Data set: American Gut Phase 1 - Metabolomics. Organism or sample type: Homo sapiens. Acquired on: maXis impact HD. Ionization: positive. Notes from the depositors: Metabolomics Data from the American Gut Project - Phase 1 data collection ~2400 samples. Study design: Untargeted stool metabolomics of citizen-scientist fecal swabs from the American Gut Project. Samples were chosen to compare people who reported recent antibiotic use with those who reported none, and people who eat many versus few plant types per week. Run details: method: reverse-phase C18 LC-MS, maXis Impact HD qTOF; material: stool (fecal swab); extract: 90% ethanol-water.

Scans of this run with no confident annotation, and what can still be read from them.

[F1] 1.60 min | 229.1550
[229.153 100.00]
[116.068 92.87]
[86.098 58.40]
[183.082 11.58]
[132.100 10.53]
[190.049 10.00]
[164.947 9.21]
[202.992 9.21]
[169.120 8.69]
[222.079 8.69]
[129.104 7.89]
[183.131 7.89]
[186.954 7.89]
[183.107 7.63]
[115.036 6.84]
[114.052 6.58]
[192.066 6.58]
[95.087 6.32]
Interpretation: C11H21N2O3+; most likely C11H20N2O3 as [M+H]+. No structure assigned.

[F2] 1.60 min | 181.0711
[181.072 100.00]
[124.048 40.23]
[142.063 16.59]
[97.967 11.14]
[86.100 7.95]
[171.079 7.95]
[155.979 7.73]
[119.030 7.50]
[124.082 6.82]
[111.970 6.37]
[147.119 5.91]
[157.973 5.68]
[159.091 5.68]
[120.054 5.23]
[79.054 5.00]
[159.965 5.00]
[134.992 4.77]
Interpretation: Ion formula C7H9N4O2+; adduct and structure open. This scan alone may not settle the call.

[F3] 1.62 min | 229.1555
[229.154 100.00] [C11H21N2O3+ precursor]
[116.071 81.59] [C5H10NO2+]
[86.096 65.77] [C5H12N+]
[132.101 22.36] [C6H14NO2+]
[84.080 12.28] [C5H10N+]
[204.964 11.18]
[169.061 9.21]
[185.156 8.33]
[175.074 7.68]
[84.056 7.46]
[163.942 7.46]
[223.052 7.02]
[114.068 6.80]
[185.082 6.58]
[208.074 6.58]
[110.070 6.36]
[136.929 5.92]
[203.929 5.92]
Interpretation: C11H21N2O3+; most likely C11H20N2O3 as [M+H]+. No structure assigned. Class: Carboxylic acids and derivatives. Estimated probability 0.82.
Candidates for C11H20N2O3 [M+H]+, with the chance of each: H-Ile-Pro-OH, CCC(C)C(N)C(=O)N1CCCC1C(=O)O (0.13); Leucylproline, CC(C)CC(N)C(=O)N1CCCC1C(=O)O (0.09); not listed (0.78)

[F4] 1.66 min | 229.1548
[116.070 100.00] [C5H10NO2+]
[229.153 79.79] [C11H21N2O3+ precursor]
[86.096 64.01] [C5H12N+]
[132.099 10.10]
[87.100 7.51]
[205.104 5.96]
[163.938 5.83]
[172.089 5.18]
[115.082 4.53]
[189.119 4.53]
[185.166 4.28]
[178.171 4.14]
[142.088 4.02]
[146.961 4.02]
[201.100 4.02]
[200.137 3.88]
[74.945 3.76]
[132.960 3.63]
Interpretation: C11H21N2O3+; most likely C11H20N2O3 as [M+H]+. No structure assigned. This scan alone may not settle the call. Estimated probability 0.86.
Candidates for C11H20N2O3 [M+H]+, with the chance of each: H-Ile-Pro-OH, CCC(C)C(N)C(=O)N1CCCC1C(=O)O (0.14); Leucylproline, CC(C)CC(N)C(=O)N1CCCC1C(=O)O (0.07); not listed (0.79)

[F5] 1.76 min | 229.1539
[116.070 100.00] [C5H10NO2+]
[229.153 85.40] [C11H21N2O3+ precursor]
[86.097 40.28] [C5H12N+]
[91.054 3.29]
[181.952 2.76]
[84.082 2.71]
[166.087 2.71]
[182.095 2.71]
[118.086 2.47]
[226.110 2.47]
Interpretation: [M+H]+ of C11H20N2O3; a weak lead is H-Ile-Pro-OH, CCC(C)C(N)C(=O)N1CCCC1C(=O)O or something close to it. Class: Carboxylic acids and derivatives. Estimated probability 0.50.
Candidates for C11H20N2O3 [M+H]+, with the chance of each: H-Ile-Pro-OH, CCC(C)C(N)C(=O)N1CCCC1C(=O)O (0.18); Leucylproline, CC(C)CC(N)C(=O)N1CCCC1C(=O)O (0.14); not listed (0.68)

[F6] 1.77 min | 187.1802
[187.180 100.00] [C10H23N2O+ precursor]
[86.096 50.20] [C5H12N+]
[170.154 32.18] [C10H20NO+]
[145.131 9.79]
[181.946 9.27]
[103.122 6.29] [C5H15N2+]
[114.968 5.94]
[127.125 5.77]
[145.936 4.90]
[181.973 4.90]
[163.936 4.54]
[160.088 4.37]
[113.089 4.20]
[137.007 4.20]
[153.957 4.20]
[91.955 4.02]
[85.064 3.85] [C5H9O+]
[97.967 3.67]
Interpretation: [M+H]+ of C10H22N2O; a weak lead is C5:0 Cadaverine, CCCCC(=O)NCCCCCN or something close to it. The candidate was generated in silico. Estimated probability 0.52.
Candidates for C10H22N2O [M+H]+, with the chance of each: C5:0 Cadaverine, CCCCC(=O)NCCCCCN (in silico) (0.52); not listed (0.48)

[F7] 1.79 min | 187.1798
[187.179 100.00] [C10H23N2O+ precursor]
[86.096 30.76] [C5H12N+]
[170.153 15.89] [C10H20NO+]
[145.930 3.89]
[128.108 3.51] [C7H14NO+]
[146.061 3.13]
[114.089 2.87]
[171.155 2.74]
[163.939 2.68]
[157.108 2.04]
[98.096 1.98] [C6H12N+]
[103.092 1.98]
[135.945 1.91]
[111.077 1.85]
[181.952 1.85]
[112.088 1.79]
[75.990 1.72]
[164.126 1.72]
Interpretation: C10H23N2O+; most likely C10H22N2O as [M+H]+. No structure assigned. This scan alone may not settle the call. Estimated probability 0.92.
Candidates for C10H22N2O [M+H]+, with the chance of each: C5:0 Cadaverine, CCCCC(=O)NCCCCCN (in silico) (0.12); not listed (0.88)

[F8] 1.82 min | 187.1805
[187.179 100.00] [C10H23N2O+ precursor]
[86.096 15.00] [C5H12N+]
[170.153 13.77] [C10H20NO+]
[85.065 2.12] [C5H9O+]
[103.124 2.06]
[171.157 1.69]
[114.092 1.48]
[163.945 1.08]
[130.833 1.05]
[164.119 1.05]
[97.026 0.98]
[102.088 0.98]
[159.148 0.98] [C8H19N2O+]
[87.098 0.95]
[117.073 0.92]
[120.046 0.92]
[129.102 0.92] [C6H13N2O+]
[117.945 0.83]
Interpretation: C10H23N2O+; most likely C10H22N2O as [M+H]+. No structure assigned. This scan alone may not settle the call. Estimated probability 0.92.
Candidates for C10H22N2O [M+H]+, with the chance of each: C5:0 Cadaverine, CCCCC(=O)NCCCCCN (in silico) (0.12); not listed (0.88)

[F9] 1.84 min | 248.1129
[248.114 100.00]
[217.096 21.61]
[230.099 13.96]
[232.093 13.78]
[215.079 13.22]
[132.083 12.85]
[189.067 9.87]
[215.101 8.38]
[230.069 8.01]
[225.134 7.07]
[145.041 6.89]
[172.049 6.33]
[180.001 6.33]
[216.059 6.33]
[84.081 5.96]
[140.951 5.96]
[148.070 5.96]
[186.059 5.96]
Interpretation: Low-mass fragments fit 84.081 C5H10N+. Often a marker: 84.081 (lysine or pipecolate immonium); isomers are possible.

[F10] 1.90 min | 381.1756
[213.124 100.00] [C13H15N3+•]
[381.176 51.17] [C17H25N4O6+ precursor]
[116.070 40.92] [C5H10NO2+]
[266.120 29.05]
[340.178 19.47]
[114.072 18.48]
[141.062 17.82]
[183.076 15.84] [C8H11N2O3+]
[379.148 15.52]
[348.203 15.19]
[120.019 14.20]
[367.169 14.20]
[164.116 12.87]
[324.102 12.87]
[158.090 12.21]
[262.125 12.21]
[202.099 11.88] [C13H14O2+•]
[257.093 11.88]
Interpretation: Best ion formula, uncertain: C17H25N4O6+. Estimated probability 0.59.
Candidates for C17H24N4O6 [M+H]+, with the chance of each: O=C1CCC(C(=O)NCC(=O)N2CCCC2C(=O)N2CCCC2C(=O)O)N1 (in silico) (0.11); not listed (0.89)

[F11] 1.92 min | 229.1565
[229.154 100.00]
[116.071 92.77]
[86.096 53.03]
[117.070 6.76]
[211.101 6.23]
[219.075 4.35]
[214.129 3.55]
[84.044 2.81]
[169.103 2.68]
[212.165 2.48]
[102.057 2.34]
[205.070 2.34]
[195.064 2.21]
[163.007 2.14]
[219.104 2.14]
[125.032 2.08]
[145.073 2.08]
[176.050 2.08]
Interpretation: Low-mass fragments fit 116.071 C5H10NO2+, 86.096 C5H12N+. Often a marker: 86.096 (leucine or isoleucine immonium); isomers are possible.

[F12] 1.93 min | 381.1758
[213.121 100.00] [C10H17N2O3+]
[381.175 34.18] [C17H25N4O6+ precursor]
[266.113 30.93] [C12H16N3O4+]
[237.122 12.08] [C12H17N2O3+]
[214.128 10.46]
[379.168 9.87]
[363.128 8.84]
[120.081 8.10] [C8H10N+]
[267.113 7.21] [C16H15N2O2+]
[246.141 6.48]
[353.195 6.34]
[373.687 6.34]
[368.817 6.04]
[218.098 5.89]
[328.795 5.89]
[379.202 5.89]
[111.040 5.74]
[183.075 5.74] [C8H11N2O3+]
Interpretation: Best ion formula, uncertain: C17H25N4O6+. Estimated probability 0.63.

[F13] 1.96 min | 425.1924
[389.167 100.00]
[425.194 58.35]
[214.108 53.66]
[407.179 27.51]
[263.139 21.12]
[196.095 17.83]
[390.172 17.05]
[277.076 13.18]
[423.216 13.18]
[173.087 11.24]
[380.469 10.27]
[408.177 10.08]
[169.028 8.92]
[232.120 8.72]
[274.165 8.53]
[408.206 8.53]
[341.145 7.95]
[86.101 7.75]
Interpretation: Best ion formula, uncertain: C21H25N6O4+.

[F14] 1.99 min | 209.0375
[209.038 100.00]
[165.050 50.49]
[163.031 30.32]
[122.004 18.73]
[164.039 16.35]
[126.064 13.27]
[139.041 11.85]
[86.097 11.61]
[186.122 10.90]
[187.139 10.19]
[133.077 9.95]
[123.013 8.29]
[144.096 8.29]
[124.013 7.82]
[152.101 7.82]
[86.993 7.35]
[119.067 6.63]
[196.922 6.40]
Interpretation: Best ion formula, uncertain: C9H9N2O2S+.

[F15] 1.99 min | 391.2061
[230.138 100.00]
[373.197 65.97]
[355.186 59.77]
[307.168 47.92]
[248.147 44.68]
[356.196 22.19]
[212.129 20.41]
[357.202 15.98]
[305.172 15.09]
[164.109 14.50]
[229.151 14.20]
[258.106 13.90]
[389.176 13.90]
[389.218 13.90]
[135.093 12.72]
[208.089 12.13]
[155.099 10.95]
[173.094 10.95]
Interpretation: Losses from the precursor: 2 H2O to 355.186, C6H10O5 to 229.151.

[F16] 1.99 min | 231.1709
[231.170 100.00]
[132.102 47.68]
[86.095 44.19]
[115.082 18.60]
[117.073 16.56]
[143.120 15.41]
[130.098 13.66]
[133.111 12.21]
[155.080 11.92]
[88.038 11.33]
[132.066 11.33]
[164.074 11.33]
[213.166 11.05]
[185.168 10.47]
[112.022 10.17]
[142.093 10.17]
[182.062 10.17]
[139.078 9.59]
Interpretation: Ion formula C11H23N2O3+; adduct and structure open. This scan alone may not settle the call.

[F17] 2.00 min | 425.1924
[389.172 100.00] [C21H21N6O2+]
[425.193 71.73] [C21H25N6O4+ precursor]
[223.141 64.31]
[407.182 64.11] [C21H23N6O3+]
[214.107 37.43]
[390.175 29.27]
[196.097 19.53] [C10H14NO3+]
[232.117 16.42] [C11H14N5O+]
[408.184 9.41]
[263.134 8.61]
[371.165 8.15]
[178.087 7.02] [C10H12NO2+]
[423.198 6.62]
[345.142 5.96]
[224.147 5.63]
[112.078 5.43]
[215.107 5.23] [C14H15O2+]
[120.080 4.77] [C8H10N+]
Interpretation: Best ion formula, uncertain: C21H25N6O4+. Estimated probability 0.59.

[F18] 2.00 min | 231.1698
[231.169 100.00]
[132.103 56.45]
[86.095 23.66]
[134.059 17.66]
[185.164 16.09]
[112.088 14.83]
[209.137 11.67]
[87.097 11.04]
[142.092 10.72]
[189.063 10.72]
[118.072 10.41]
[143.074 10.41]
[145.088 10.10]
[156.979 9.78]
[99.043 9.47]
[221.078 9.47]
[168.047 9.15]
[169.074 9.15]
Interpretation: C11H23N2O3+; most likely C11H22N2O3 as [M+H]+. No structure assigned.

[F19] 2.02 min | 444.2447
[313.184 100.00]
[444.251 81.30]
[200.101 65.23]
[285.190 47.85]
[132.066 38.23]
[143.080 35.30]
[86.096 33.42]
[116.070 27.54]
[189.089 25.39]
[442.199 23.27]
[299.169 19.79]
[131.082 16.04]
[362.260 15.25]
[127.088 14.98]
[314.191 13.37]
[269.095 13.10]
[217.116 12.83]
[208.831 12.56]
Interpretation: Low-mass fragments fit 132.066 C5H10NO3+, 116.070 C5H10NO2+, 86.096 C5H12N+. Often a marker: 86.096 (leucine or isoleucine immonium); isomers are possible.

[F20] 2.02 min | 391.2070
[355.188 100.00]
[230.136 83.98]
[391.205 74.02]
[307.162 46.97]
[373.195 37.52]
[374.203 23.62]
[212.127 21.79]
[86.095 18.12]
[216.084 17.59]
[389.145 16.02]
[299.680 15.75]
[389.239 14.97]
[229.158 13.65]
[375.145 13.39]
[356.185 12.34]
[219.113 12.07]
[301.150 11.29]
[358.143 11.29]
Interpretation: Best ion formula, uncertain: C17H31N2O8+. This scan alone may not settle the call.

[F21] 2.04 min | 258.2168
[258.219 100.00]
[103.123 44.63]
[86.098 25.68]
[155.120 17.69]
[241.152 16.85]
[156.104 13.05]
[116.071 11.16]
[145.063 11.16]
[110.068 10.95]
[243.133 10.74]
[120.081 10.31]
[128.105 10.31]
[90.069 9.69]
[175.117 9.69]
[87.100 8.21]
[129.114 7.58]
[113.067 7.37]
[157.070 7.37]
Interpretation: Low-mass fragments fit 116.071 C5H10NO2+, 103.123 C5H15N2+.

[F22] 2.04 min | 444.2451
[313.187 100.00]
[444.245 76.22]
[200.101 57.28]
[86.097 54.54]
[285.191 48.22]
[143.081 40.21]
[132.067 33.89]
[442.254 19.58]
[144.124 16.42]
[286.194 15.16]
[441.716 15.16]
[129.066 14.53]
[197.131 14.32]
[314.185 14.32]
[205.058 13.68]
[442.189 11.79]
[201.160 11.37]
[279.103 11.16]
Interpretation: Low-mass fragments fit 86.097 C5H12N+. Often a marker: 86.097 (leucine or isoleucine immonium); isomers are possible.

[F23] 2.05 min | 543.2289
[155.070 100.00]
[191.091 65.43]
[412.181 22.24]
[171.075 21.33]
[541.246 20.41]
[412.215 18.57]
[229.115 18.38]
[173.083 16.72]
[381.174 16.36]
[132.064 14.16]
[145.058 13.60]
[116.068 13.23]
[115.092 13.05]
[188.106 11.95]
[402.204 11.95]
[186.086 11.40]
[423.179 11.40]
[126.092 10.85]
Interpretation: Losses from the precursor: C6H10O5 to 381.174. Low-mass fragments fit 155.070 C8H11O3+, 132.064 C5H10NO3+, 126.092 C7H12NO+.

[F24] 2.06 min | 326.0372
[326.037 100.00] [C11H12N5O3S2+ precursor]
[308.026 32.20] [C11H10N5O2S2+]
[233.034 23.44]
[279.995 20.83] [C9H6N5O2S2+]
[246.045 20.14] [C10H8N5OS+]
[281.992 13.31]
[261.032 12.96] [C10H7N5O2S+•]
[264.001 12.17] [C9H6N5OS2+ from *c1sc2nc3nc(N)[nH]c(=O)c3nc2c1SC]
[295.022 10.13]
[159.074 10.01]
[86.096 9.78]
[260.024 9.22]
[324.193 8.07]
[234.973 7.97]
[167.091 7.06]
[215.137 6.71]
[166.085 6.26]
[234.166 6.14]
Interpretation: [M+H]+ of C11H11N5O3S2, probably Urothion, CSc1c(C(O)CO)sc2nc3nc(N)[nH]c(=O)c3nc12. Estimated probability 0.83.
Candidates for C11H11N5O3S2 [M+H]+, with the chance of each: Urothion, CSc1c(C(O)CO)sc2nc3nc(N)[nH]c(=O)c3nc12 (0.83); not listed (0.17)

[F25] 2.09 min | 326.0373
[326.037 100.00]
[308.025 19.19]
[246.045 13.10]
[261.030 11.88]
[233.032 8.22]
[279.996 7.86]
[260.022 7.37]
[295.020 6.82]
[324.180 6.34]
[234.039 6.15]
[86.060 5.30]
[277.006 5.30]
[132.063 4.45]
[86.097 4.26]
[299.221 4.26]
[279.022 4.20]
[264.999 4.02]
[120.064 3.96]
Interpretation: [M+H]+ of C11H11N5O3S2, probably Urothion, CSc1c(C(O)CO)sc2nc3nc(N)[nH]c(=O)c3nc12.
